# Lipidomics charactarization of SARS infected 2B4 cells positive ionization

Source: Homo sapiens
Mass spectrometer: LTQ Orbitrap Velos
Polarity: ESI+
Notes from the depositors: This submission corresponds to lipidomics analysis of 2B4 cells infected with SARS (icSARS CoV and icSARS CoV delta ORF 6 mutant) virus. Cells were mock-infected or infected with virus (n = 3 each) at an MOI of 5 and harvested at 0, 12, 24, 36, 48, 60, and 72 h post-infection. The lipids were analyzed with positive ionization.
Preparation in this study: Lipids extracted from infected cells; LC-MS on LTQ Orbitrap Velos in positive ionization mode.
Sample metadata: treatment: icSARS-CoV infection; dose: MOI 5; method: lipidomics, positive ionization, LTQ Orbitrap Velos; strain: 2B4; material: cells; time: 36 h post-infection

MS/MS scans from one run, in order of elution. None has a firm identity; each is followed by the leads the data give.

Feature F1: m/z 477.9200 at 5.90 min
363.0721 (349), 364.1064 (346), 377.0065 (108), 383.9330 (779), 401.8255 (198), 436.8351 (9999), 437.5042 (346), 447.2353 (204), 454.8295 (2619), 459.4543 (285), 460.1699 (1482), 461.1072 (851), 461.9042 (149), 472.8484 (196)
Reads as inorganic or metal-containing ion. This scan alone may not settle the call.

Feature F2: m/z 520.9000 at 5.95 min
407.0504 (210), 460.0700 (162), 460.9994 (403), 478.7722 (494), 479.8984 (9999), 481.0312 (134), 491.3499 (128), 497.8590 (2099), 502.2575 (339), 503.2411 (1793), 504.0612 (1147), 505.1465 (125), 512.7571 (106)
Reads as inorganic or metal-containing ion. This scan alone may not settle the call.

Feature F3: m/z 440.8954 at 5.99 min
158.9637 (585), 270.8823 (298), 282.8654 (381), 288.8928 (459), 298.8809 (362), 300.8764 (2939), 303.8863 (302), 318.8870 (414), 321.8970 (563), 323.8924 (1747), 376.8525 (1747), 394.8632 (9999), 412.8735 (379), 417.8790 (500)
Reads as inorganic or metal-containing ion.

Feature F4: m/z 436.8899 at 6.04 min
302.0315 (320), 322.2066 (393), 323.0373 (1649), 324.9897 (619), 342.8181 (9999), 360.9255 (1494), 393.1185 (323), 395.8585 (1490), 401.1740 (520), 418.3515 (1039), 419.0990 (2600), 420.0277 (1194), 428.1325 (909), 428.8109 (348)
Reads as inorganic or metal-containing ion. This scan alone may not settle the call.

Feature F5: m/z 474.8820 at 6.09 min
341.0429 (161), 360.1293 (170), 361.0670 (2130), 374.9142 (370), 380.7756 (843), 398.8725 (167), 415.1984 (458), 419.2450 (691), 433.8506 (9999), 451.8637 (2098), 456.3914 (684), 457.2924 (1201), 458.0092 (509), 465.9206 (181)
Reads as inorganic or metal-containing ion. This scan alone may not settle the call.

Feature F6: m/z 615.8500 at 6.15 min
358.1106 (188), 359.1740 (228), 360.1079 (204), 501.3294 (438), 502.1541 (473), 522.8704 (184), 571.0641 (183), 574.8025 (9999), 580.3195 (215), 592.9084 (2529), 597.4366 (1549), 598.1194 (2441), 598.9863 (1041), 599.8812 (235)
Reads as inorganic or metal-containing ion. This scan alone may not settle the call.

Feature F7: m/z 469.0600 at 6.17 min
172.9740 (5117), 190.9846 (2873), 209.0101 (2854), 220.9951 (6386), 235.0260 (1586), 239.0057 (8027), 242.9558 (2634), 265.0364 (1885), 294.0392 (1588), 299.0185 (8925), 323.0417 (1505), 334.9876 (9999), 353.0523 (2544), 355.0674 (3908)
Reads as metal adduct ion.

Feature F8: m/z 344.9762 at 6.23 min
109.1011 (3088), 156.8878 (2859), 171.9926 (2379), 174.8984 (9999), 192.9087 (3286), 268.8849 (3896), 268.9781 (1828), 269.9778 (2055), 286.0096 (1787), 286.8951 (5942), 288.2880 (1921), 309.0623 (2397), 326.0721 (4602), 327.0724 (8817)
Small ions: 109.1011 C8H13+.

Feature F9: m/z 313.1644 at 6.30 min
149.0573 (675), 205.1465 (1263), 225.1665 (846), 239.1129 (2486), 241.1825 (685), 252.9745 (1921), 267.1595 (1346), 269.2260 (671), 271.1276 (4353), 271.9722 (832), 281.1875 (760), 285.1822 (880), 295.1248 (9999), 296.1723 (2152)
Tentative composition C16H25O6+. This scan alone may not settle the call. Much of the strong signal is not assigned to this ion.

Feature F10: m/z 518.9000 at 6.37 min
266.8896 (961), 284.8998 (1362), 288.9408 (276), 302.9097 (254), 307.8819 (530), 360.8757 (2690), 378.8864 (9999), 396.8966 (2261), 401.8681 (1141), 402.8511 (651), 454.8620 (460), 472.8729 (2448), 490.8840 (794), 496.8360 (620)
Reads as inorganic or metal-containing ion.

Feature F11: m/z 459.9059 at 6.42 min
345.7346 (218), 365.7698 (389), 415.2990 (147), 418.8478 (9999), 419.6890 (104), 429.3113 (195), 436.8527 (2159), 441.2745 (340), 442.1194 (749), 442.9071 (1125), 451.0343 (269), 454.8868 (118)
Reads as inorganic or metal-containing ion.

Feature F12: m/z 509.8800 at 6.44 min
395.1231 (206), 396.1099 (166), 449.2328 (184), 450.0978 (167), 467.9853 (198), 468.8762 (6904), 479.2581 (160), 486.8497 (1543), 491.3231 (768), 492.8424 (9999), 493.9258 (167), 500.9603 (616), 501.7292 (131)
Reads as inorganic or metal-containing ion. This scan alone may not settle the call.

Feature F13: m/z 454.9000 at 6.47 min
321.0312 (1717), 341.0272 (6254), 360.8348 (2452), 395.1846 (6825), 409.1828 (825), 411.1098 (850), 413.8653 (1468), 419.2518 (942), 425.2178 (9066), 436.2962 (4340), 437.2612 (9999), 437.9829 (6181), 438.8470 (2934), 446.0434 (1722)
Reads as inorganic or metal-containing ion. This scan alone may not settle the call.

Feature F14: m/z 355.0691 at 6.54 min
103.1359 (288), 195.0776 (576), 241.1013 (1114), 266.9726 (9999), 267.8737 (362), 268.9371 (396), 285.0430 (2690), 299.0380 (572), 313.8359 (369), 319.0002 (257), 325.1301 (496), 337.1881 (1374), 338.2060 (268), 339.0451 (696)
Reads as siloxane background ion. This scan alone may not settle the call.

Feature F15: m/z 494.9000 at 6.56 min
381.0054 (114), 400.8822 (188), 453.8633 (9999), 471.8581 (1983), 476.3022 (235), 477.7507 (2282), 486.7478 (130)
Reads as inorganic or metal-containing ion. This scan alone may not settle the call.
